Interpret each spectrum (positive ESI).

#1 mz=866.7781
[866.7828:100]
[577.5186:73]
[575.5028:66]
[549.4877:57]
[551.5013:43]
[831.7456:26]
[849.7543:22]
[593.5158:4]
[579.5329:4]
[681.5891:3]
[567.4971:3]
Losses from the precursor: NH3 to 849.7543. C53H104NO7+; most likely C53H100O7 as [M+NH4]+. No structure assigned. Confidence 0.98. Observed at 9.3 min.

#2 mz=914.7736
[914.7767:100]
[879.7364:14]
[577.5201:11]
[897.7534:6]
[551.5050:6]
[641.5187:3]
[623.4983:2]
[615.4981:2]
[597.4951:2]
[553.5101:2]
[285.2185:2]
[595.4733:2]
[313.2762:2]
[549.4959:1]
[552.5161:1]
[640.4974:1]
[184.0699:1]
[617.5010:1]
Losses from the precursor: H2O + NH3 to 879.7364. Ion formula probably C55H105NNaO7+. Another ion of the same compound would help confirm this. Confidence 0.82. Observed at 9.5 min.

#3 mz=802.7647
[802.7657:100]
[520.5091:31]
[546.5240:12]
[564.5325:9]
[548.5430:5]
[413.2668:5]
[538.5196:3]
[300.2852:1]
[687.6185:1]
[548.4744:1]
Ion formula probably C52H100NO4+. Confidence 0.64. Observed at 9.8 min.

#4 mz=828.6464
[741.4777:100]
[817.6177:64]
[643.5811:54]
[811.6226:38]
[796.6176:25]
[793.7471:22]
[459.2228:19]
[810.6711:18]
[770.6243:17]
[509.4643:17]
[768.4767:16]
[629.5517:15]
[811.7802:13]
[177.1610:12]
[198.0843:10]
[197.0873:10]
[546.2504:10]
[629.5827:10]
Losses from the precursor: NH3 to 811.6226, CH4O to 796.6176. No formula scored well. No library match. Observed at 9.4 min.

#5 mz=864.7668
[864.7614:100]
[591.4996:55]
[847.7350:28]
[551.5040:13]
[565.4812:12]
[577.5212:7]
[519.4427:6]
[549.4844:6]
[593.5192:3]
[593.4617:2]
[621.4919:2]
Ion formula probably C53H102NO7+. Observed at 9.5 min.

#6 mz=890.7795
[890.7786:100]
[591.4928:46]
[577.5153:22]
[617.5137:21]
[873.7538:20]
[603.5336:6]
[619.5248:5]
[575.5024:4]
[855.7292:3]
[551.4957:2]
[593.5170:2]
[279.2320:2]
Losses from the precursor: NH3 to 873.7538. Assigned ions: 873.7538 C55H101O7+, 617.5137 C39H69O5+, 603.5336 C39H71O4+, 577.5153 C37H69O4+, 575.5024 C37H67O4+. The ion is C55H104NO7+. Confidence 0.99. Observed at 9.5 min.

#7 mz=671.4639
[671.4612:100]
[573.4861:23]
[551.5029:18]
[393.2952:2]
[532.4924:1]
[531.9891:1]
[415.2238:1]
Losses from the precursor: H3PO4 to 573.4861. Fragment formulas: 573.4861 C37H65O4+, 551.5029 C35H67O4+. A weak lead: PA 34:3, C37H67O8P, [M+H]+. Confidence 0.58. Observed at 9.7 min.

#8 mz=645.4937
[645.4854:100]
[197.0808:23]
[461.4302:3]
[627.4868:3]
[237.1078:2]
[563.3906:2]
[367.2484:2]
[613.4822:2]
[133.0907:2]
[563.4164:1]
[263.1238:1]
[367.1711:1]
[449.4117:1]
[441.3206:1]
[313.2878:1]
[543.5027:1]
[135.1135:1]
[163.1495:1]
Ranked ion formulas (unconfirmed): C35H70N2O6P+ 0.44. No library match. Observed at 9.5 min.

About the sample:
Species: Mus musculus
This injection: treatment: adipocyte conditioned medium, palmitate + oleate; material: macrophages; method: QTOF positive mode; genotype: RAGE knockout
Dataset: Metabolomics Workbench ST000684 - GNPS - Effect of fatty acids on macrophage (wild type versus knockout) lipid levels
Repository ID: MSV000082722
